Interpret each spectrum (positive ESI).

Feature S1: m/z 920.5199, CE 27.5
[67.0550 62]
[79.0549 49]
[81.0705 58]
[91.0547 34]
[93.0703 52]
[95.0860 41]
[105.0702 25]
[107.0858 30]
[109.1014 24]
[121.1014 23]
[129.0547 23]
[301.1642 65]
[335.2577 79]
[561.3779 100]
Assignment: Tentative composition C45H78NO18+.
Fragment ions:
- 67.0550 = C5H7+
- 79.0549 = C6H7+
- 81.0705 = C6H9+
- 91.0547 = C7H7+
- 93.0703 = C7H9+
- 95.0860 = C7H11+
- 105.0702 = C8H9+
- 107.0858 = C8H11+
- 109.1014 = C8H13+
- 121.1014 = C9H13+
- 129.0547 = C6H9O3+
- 301.1642 = C15H25O6+
- 335.2577 = C21H35O3+
- 561.3779 = C33H53O7+

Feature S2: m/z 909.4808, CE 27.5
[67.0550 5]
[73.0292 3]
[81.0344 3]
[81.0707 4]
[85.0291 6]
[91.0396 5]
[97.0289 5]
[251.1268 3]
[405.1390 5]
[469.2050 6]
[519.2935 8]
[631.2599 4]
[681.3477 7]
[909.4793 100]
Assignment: Ion C45H74NaO17+, likely [M+Na]+ of C45H74O17; structure open.
Fragment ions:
- 67.0550 = C5H7+
- 73.0292 = C3H5O2+
- 81.0344 = C5H5O+
- 81.0707 = C6H9+
- 85.0291 = C4H5O2+
- 91.0396 = C3H7O3+
- 97.0289 = C5H5O2+
- 405.1390 = C17H25O11+
- 469.2050 = C21H34NaO10+
- 519.2935 = C27H44NaO8+
- 909.4793 = C45H74NaO17+ precursor

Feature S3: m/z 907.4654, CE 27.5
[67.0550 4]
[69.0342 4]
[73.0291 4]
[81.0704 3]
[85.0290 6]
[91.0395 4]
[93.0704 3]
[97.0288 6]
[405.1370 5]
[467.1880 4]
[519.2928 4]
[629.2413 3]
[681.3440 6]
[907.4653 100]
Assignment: Ion C45H72NaO17+, likely [M+Na]+ of C45H72O17; structure open.
Fragment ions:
- 67.0550 = C5H7+
- 69.0342 = C4H5O+
- 73.0291 = C3H5O2+
- 81.0704 = C6H9+
- 85.0290 = C4H5O2+
- 91.0395 = C3H7O3+
- 93.0704 = C7H9+
- 97.0288 = C5H5O2+
- 405.1370 = C15H26NaO11+
- 467.1880 = C21H32NaO10+
- 519.2928 = C27H44NaO8+
- 629.2413 = C27H42NaO15+
- 681.3440 = C33H54NaO13+
- 907.4653 = C45H72NaO17+ precursor

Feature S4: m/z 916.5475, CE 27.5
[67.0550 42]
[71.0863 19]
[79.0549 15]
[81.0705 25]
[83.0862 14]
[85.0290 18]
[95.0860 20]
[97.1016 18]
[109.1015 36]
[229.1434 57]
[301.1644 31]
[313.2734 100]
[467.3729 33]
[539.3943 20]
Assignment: Small ions: 109.1015 C8H13+, 97.1016 C7H13+, 95.0860 C7H11+, 85.0290 C4H5O2+, 83.0862 C6H11+, 81.0705 C6H9+, 79.0549 C6H7+.

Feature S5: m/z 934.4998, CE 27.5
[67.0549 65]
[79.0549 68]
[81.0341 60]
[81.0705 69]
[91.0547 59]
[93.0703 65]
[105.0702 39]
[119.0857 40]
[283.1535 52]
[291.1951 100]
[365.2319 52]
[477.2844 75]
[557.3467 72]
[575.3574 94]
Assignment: Ion C45H76NO19+, likely [M+NH4]+ of C45H72O19; structure open.
Fragment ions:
- 67.0549 = C5H7+
- 79.0549 = C6H7+
- 81.0341 = C5H5O+
- 81.0705 = C6H9+
- 91.0547 = C7H7+
- 93.0703 = C7H9+
- 105.0702 = C8H9+
- 119.0857 = C9H11+
- 283.1535 = C15H23O5+
- 291.1951 = C18H27O3+
- 365.2319 = C21H33O5+
- 477.2844 = C27H41O7+
- 557.3467 = C33H49O7+
- 575.3574 = C33H51O8+

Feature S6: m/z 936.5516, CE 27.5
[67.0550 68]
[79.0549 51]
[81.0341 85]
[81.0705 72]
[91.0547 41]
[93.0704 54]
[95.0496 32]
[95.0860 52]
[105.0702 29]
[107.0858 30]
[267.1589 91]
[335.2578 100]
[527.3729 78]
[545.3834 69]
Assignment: Small ions: 107.0858 C8H11+, 105.0702 C8H9+, 95.0860 C7H11+, 95.0496 C6H7O+, 93.0704 C7H9+, 91.0547 C7H7+, 81.0705 C6H9+, 81.0341 C5H5O+, 79.0549 C6H7+. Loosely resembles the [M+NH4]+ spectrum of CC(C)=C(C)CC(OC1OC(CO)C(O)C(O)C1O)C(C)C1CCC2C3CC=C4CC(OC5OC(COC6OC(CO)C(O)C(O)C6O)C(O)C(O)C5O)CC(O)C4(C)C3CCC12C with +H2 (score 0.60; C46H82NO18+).

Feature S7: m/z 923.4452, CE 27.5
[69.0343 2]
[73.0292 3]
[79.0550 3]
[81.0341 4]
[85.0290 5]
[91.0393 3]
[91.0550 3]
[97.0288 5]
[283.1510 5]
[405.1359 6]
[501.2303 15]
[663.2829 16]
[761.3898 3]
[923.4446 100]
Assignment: Ion C41H72NaO21+, likely [M+Na]+ of C41H72O21; structure open.
Fragment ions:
- 69.0343 = C4H5O+
- 73.0292 = C3H5O2+
- 79.0550 = C6H7+
- 81.0341 = C5H5O+
- 85.0290 = C4H5O2+
- 91.0393 = C3H7O3+
- 91.0550 = C7H7+
- 97.0288 = C5H5O2+
- 283.1510 = C13H24NaO5+
- 405.1359 = C15H26NaO11+
- 501.2303 = C22H38NaO11+
- 663.2829 = C28H48NaO16+
- 923.4446 = C41H72NaO21+ precursor

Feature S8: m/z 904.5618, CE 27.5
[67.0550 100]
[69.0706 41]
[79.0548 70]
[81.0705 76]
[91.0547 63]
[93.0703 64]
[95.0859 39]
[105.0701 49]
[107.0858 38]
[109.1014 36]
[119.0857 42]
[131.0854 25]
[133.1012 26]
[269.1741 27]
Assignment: Small ions: 133.1012 C10H13+, 131.0854 C10H11+, 119.0857 C9H11+, 109.1014 C8H13+, 107.0858 C8H11+, 105.0701 C8H9+, 95.0859 C7H11+, 93.0703 C7H9+, 91.0547 C7H7+, 81.0705 C6H9+, 79.0548 C6H7+, 69.0706 C5H9+, 67.0550 C5H7+.

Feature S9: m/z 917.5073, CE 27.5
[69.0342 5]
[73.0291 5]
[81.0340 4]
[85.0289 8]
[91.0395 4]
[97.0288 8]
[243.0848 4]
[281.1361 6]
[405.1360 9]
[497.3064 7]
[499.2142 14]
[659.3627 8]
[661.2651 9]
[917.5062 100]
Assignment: Small ions: 97.0288 C5H5O2+, 91.0395 C3H7O3+, 85.0289 C4H5O2+, 81.0340 C5H5O+, 73.0291 C3H5O2+, 69.0342 C4H5O+.

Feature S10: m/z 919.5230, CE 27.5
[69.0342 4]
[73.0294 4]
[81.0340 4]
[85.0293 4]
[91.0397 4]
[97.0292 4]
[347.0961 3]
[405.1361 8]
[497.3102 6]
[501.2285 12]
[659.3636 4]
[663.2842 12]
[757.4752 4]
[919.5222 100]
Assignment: Ion C44H80NaO18+, likely [M+Na]+ of C44H80O18; structure open. Likely class: Saccharolipids.
Fragment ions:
- 69.0342 = C4H5O+
- 73.0294 = C3H5O2+
- 81.0340 = C5H5O+
- 85.0293 = C4H5O2+
- 91.0397 = C3H7O3+
- 97.0292 = C5H5O2+
- 347.0961 = C12H20NaO10+
- 405.1361 = C15H26NaO11+
- 501.2285 = C31H33O6+
- 663.2842 = C28H48NaO16+
- 757.4752 = C40H69O13+
- 919.5222 = C44H80NaO18+ precursor

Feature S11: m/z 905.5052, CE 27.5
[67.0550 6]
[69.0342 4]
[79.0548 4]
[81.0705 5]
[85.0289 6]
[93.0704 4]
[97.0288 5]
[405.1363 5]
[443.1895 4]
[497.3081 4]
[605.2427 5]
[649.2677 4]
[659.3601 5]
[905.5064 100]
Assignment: Small ions: 97.0288 C5H5O2+, 93.0704 C7H9+, 85.0289 C4H5O2+, 81.0705 C6H9+, 79.0548 C6H7+, 69.0342 C4H5O+.

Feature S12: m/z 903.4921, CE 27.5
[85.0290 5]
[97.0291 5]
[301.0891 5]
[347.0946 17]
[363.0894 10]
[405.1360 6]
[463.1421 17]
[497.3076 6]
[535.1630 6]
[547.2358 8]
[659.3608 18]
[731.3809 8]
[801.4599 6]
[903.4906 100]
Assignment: Small ions: 97.0291 C5H5O2+, 85.0290 C4H5O2+.

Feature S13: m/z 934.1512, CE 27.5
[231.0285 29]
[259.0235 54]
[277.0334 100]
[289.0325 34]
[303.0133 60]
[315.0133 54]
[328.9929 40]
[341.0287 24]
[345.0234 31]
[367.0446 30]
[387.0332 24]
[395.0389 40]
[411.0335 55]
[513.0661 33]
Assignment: The ion is C39H36NO26+. Likely class: Tannins.
Fragment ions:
- 231.0285 = C12H7O5+
- 259.0235 = C13H7O6+
- 341.0287 = C17H9O8+
- 345.0234 = C16H9O9+
- 367.0446 = C19H11O8+
- 395.0389 = C20H11O9+
- 411.0335 = C20H11O10+
- 513.0661 = C24H17O13+

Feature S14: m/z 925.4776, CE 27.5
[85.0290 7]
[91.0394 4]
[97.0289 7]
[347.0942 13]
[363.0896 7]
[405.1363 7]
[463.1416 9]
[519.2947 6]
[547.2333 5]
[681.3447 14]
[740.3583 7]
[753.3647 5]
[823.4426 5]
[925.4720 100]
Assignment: Small ions: 97.0289 C5H5O2+, 91.0394 C3H7O3+, 85.0290 C4H5O2+.

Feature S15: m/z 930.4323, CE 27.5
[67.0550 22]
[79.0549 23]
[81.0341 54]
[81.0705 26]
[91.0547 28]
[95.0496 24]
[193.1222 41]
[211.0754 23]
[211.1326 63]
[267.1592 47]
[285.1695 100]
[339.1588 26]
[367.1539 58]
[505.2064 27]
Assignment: Tentative composition C44H68NO20+.
Fragment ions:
- 67.0550 = C5H7+
- 79.0549 = C6H7+
- 81.0341 = C5H5O+
- 81.0705 = C6H9+
- 91.0547 = C7H7+
- 95.0496 = C6H7O+
- 193.1222 = C12H17O2+
- 211.0754 = C14H11O2+
- 211.1326 = C12H19O3+
- 267.1592 = C15H23O4+
- 285.1695 = C15H25O5+
- 339.1588 = C21H23O4+
- 367.1539 = C22H23O5+
- 505.2064 = C26H33O10+

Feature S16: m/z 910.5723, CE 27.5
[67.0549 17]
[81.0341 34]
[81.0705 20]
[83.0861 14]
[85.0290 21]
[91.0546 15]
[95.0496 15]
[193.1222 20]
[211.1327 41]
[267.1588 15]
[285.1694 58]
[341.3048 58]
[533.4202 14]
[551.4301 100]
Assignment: Ion C45H84NO17+, likely [M+NH4]+ of C45H80O17; structure open.
Fragment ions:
- 67.0549 = C5H7+
- 81.0341 = C5H5O+
- 81.0705 = C6H9+
- 83.0861 = C6H11+
- 85.0290 = C4H5O2+
- 91.0546 = C7H7+
- 95.0496 = C6H7O+
- 193.1222 = C12H17O2+
- 211.1327 = C12H19O3+
- 267.1588 = C15H23O4+
- 285.1694 = C15H25O5+
- 341.3048 = C21H41O3+
- 533.4202 = C33H57O5+
- 551.4301 = C33H59O6+

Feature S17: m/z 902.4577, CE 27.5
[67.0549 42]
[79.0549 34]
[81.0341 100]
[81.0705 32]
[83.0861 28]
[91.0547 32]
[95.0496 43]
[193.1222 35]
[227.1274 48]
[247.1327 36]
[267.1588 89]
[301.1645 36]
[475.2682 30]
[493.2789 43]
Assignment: Small ions: 95.0496 C6H7O+, 91.0547 C7H7+, 83.0861 C6H11+, 81.0705 C6H9+, 81.0341 C5H5O+, 79.0549 C6H7+, 67.0549 C5H7+.

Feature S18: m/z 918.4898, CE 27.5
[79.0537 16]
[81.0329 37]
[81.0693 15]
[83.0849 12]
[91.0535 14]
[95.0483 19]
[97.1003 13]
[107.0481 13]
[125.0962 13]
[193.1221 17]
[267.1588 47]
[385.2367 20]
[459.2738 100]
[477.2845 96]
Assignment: Small ions: 125.0962 C8H13O+, 81.0693 C6H9+, 79.0537 C6H7+.

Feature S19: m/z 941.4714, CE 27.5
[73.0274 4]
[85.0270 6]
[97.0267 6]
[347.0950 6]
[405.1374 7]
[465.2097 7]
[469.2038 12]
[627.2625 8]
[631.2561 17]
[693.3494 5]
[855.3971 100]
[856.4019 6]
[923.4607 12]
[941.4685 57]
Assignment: Ion C45H74NaO19+, likely [M+Na]+ of C45H74O19; structure open.
Fragment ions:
- 85.0270 = C2H6NaO2+
- 97.0267 = C3H6NaO2+
- 347.0950 = C12H20NaO10+
- 405.1374 = C15H26NaO11+
- 465.2097 = C22H34NaO9+
- 469.2038 = C21H34NaO10+
- 627.2625 = C28H44NaO14+
- 631.2561 = C27H44NaO15+
- 855.3971 = C40H64NaO18+ (loss of C5H10O)
- 923.4607 = C45H72NaO18+ (loss of H2O)
- 941.4685 = C45H74NaO19+ precursor

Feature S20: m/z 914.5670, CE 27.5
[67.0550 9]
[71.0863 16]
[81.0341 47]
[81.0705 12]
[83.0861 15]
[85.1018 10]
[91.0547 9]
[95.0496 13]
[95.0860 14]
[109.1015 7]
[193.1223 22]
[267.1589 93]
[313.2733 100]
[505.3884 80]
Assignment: Small ions: 109.1015 C8H13+, 95.0860 C7H11+, 95.0496 C6H7O+, 91.0547 C7H7+, 85.1018 C6H13+, 83.0861 C6H11+, 81.0705 C6H9+, 81.0341 C5H5O+, 71.0863 C5H11+, 67.0550 C5H7+.

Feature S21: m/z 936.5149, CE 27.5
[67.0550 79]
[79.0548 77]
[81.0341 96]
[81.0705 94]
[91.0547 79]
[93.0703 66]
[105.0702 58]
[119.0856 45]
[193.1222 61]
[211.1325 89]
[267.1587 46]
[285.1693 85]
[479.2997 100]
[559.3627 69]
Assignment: Tentative composition C45H78NO19+.
Fragment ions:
- 67.0550 = C5H7+
- 79.0548 = C6H7+
- 81.0341 = C5H5O+
- 81.0705 = C6H9+
- 91.0547 = C7H7+
- 93.0703 = C7H9+
- 105.0702 = C8H9+
- 119.0856 = C9H11+
- 193.1222 = C12H17O2+
- 211.1325 = C12H19O3+
- 267.1587 = C15H23O4+
- 285.1693 = C15H25O5+
- 479.2997 = C27H43O7+
- 559.3627 = C33H51O7+

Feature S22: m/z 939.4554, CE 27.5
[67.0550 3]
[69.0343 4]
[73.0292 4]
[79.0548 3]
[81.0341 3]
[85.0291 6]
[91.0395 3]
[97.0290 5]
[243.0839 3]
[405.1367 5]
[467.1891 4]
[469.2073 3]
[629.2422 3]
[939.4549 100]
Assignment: Tentative composition C45H72NaO19+.
Fragment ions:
- 67.0550 = C5H7+
- 69.0343 = C4H5O+
- 73.0292 = C3H5O2+
- 79.0548 = C6H7+
- 81.0341 = C5H5O+
- 85.0291 = C4H5O2+
- 91.0395 = C3H7O3+
- 97.0290 = C5H5O2+
- 243.0839 = C9H16NaO6+
- 405.1367 = C15H26NaO11+
- 467.1891 = C21H32NaO10+
- 469.2073 = C23H33O10+
- 939.4549 = C45H72NaO19+ precursor

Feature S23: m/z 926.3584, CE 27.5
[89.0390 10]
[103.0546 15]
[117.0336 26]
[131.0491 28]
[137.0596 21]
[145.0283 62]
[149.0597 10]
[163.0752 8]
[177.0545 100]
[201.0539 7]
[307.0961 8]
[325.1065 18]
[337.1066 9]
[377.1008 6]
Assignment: Tentative composition C50H56NO16+.
Fragment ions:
- 89.0390 = C7H5+
- 103.0546 = C8H7+
- 117.0336 = C8H5O+
- 131.0491 = C9H7O+
- 137.0596 = C8H9O2+
- 145.0283 = C9H5O2+
- 149.0597 = C9H9O2+
- 163.0752 = C10H11O2+
- 177.0545 = C10H9O3+
- 201.0539 = C12H9O3+
- 307.0961 = C19H15O4+
- 325.1065 = C19H17O5+
- 337.1066 = C20H17O5+

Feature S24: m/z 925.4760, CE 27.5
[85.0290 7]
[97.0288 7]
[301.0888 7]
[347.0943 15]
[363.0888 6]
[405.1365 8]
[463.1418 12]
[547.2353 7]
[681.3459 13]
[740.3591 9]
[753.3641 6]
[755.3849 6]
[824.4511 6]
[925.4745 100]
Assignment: [M+Na]+ of C45H74O18; a weak lead is Yuccoside C, CC1CCC2(OC1)OC1CC3C4CCC5CC(OC6OC(CO)C(OC7OC(CO)C(O)C(O)C7OC7OC(CO)C(O)C(O)C7O)C(O)C6O)CCC5(C)C4CCC3(C)C1C2C or something close to it.
Fragment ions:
- 85.0290 = C4H5O2+
- 97.0288 = C5H5O2+
- 301.0888 = C11H18NaO8+
- 347.0943 = C12H20NaO10+
- 363.0888 = C12H20NaO11+
- 405.1365 = C15H26NaO11+
- 463.1418 = C17H28NaO13+
- 547.2353 = C23H40NaO13+
- 681.3459 = C33H54NaO13+
- 740.3591 = C35H57NaO15+•
- 824.4511 = C41H69NaO15+•
- 925.4745 = C45H74NaO18+ precursor

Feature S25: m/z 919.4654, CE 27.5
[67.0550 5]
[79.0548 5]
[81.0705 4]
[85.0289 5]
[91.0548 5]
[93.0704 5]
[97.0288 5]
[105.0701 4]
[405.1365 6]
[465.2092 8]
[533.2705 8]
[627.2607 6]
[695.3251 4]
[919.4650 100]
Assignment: Tentative composition C46H72NaO17+.
Fragment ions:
- 67.0550 = C5H7+
- 79.0548 = C6H7+
- 81.0705 = C6H9+
- 85.0289 = C4H5O2+
- 91.0548 = C7H7+
- 93.0704 = C7H9+
- 97.0288 = C5H5O2+
- 105.0701 = C8H9+
- 405.1365 = C15H26NaO11+
- 465.2092 = C22H34NaO9+
- 627.2607 = C28H44NaO14+
- 695.3251 = C33H52NaO14+
- 919.4650 = C46H72NaO17+ precursor

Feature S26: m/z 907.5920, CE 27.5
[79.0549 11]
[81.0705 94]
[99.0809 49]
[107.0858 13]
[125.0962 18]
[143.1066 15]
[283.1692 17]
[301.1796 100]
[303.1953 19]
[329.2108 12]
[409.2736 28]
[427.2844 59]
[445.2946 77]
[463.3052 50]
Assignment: Small ions: 143.1066 C8H15O2+, 125.0962 C8H13O+, 107.0858 C8H11+, 99.0809 C6H11O+, 81.0705 C6H9+, 79.0549 C6H7+.

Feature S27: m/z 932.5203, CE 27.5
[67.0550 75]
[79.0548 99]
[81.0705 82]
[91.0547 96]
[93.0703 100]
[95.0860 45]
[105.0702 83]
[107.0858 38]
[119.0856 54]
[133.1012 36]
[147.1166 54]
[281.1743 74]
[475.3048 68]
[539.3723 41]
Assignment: Ion C46H78NO18+, likely [M+NH4]+ of C46H74O18; structure open.
Fragment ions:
- 67.0550 = C5H7+
- 79.0548 = C6H7+
- 81.0705 = C6H9+
- 91.0547 = C7H7+
- 93.0703 = C7H9+
- 95.0860 = C7H11+
- 105.0702 = C8H9+
- 107.0858 = C8H11+
- 119.0856 = C9H11+
- 133.1012 = C10H13+
- 147.1166 = C11H15+
- 281.1743 = C16H25O4+
- 475.3048 = C28H43O6+
- 539.3723 = C34H51O5+

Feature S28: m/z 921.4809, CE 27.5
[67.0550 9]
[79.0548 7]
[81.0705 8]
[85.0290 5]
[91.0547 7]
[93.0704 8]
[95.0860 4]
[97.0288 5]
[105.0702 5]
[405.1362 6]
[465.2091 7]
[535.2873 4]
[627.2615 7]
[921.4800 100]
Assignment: Small ions: 105.0702 C8H9+, 97.0288 C5H5O2+, 95.0860 C7H11+, 93.0704 C7H9+, 91.0547 C7H7+, 85.0290 C4H5O2+, 81.0705 C6H9+, 79.0548 C6H7+.

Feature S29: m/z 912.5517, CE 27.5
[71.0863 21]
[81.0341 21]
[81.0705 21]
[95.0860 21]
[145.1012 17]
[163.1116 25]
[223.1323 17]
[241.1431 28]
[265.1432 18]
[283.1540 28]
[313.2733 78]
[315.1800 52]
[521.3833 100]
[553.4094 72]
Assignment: Ion C44H82NO18+, likely [M+NH4]+ of C44H78O18; structure open.
Fragment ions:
- 71.0863 = C5H11+
- 81.0341 = C5H5O+
- 81.0705 = C6H9+
- 95.0860 = C7H11+
- 145.1012 = C11H13+
- 163.1116 = C11H15O+
- 223.1323 = C13H19O3+
- 241.1431 = C13H21O4+
- 265.1432 = C15H21O4+
- 283.1540 = C15H23O5+
- 313.2733 = C19H37O3+
- 315.1800 = C16H27O6+
- 521.3833 = C31H53O6+
- 553.4094 = C32H57O7+

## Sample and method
Study organism: Stachyurus yunnanensis
Instrument: Q Exactive
Dataset: Reference metabolome of Stachyurus yunnanensis, several tissues, redundant spectra removed
